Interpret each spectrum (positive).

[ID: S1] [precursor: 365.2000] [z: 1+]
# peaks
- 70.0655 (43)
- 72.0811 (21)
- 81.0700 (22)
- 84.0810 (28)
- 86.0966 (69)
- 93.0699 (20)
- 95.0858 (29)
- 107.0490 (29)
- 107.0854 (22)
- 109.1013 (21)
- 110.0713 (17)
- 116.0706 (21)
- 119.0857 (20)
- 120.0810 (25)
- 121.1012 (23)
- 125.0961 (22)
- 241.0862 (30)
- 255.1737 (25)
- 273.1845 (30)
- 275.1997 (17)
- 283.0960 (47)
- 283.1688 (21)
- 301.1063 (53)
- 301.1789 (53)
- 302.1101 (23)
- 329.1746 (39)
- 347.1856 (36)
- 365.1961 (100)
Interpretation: By mass alone: 121.1012 C9H13+, 120.0810 C8H10N+, 119.0857 C9H11+, 116.0706 C5H10NO2+, 109.1013 C8H13+, 107.0854 C8H11+, 95.0858 C7H11+, 93.0699 C7H9+, 86.0966 C5H12N+, 84.0810 C5H10N+, 81.0700 C6H9+, 72.0811 C4H10N+, 70.0655 C4H8N+. Elutes at 155 s.

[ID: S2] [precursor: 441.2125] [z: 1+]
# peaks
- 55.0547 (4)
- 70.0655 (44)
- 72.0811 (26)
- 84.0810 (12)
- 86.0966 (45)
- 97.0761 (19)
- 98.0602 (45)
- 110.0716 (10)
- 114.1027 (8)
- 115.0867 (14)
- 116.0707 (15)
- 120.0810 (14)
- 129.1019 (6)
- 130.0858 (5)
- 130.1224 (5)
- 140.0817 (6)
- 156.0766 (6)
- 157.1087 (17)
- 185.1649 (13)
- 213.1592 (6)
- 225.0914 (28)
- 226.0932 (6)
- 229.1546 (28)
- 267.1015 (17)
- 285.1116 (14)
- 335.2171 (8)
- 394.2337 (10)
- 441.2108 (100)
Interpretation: Likely formula C23H28N4O5 ([M+H]+, ion C23H29N4O5+). Elutes at 154 s.
Assigned peaks: 55.0547 C4H7+; 70.0655 C4H8N+; 72.0811 C4H10N+; 84.0810 C5H10N+; 86.0966 C5H12N+; 97.0761 C5H9N2+; 98.0602 C5H8NO+; 110.0716 C5H8N3+; 114.1027 C5H12N3+; 115.0867 C5H11N2O+; 116.0707 C5H10NO2+; 120.0810 C8H10N+; 129.1019 C6H13N2O+; 130.0858 C6H12NO2+; 130.1224 C7H16NO+; 140.0817 C6H10N3O+; 156.0766 C6H10N3O2+; 157.1087 C6H13N4O+; 185.1649 C10H21N2O+; 213.1592 C11H21N2O2+; 225.0914 C15H13O2+; 229.1546 C11H21N2O3+; 267.1015 C17H15O3+ loss of C6H14N4O2; 285.1116 C17H17O4+ loss of C6H12N4O; 441.2108 C23H29N4O5+ precursor
Chance of each structure for C23H28N4O5 [M+H]+: N=C(N)NCCCCNC(=O)C1c2cc(CCC(=O)O)ccc2OC1c1ccc(O)cc1 (in silico), p=0.13; N=C(N)NCCCCNC(=O)C1C(c2ccc(O)cc2)C(C(=O)O)C1c1ccc(O)cc1 (in silico), p=0.03; something else, p=0.84

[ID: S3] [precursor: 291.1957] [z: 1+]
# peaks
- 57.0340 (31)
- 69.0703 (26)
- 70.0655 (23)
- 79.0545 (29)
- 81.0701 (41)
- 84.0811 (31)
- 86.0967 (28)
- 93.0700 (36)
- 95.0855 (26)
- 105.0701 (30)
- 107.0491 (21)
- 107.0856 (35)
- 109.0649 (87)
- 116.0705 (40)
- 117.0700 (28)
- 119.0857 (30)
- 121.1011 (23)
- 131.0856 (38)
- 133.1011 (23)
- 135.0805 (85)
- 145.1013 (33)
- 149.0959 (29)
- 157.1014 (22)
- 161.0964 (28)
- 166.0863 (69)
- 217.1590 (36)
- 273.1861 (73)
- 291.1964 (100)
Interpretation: Neutral losses: H2O to 273.1861. By mass alone: 157.1014 C12H13+, 145.1013 C11H13+, 133.1011 C10H13+, 131.0856 C10H11+, 121.1011 C9H13+, 119.0857 C9H11+, 117.0700 C9H9+, 107.0856 C8H11+, 105.0701 C8H9+, 95.0855 C7H11+, 93.0700 C7H9+, 86.0967 C5H12N+, 84.0811 C5H10N+, 81.0701 C6H9+, 79.0545 C6H7+, 70.0655 C4H8N+, 69.0703 C5H9+, 57.0340 C3H5O+. Elutes at 155 s.

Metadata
Source: Mus musculus
Acquired on: Q Exactive
Study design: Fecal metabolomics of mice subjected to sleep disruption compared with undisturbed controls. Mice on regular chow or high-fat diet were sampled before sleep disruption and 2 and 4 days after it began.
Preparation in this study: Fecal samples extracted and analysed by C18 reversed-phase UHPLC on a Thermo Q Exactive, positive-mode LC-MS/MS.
Material: feces
Latitude and longitude as deposited: 42.06 N, 87.67 W
Method: C18 RP UHPLC, Q Exactive, positive mode
Strain: C57BL/6N
Medium: regular chow diet
Treatment: control (no sleep disruption)
Time: day 2 of sleep disruption
Data set: ONR MouseStudy
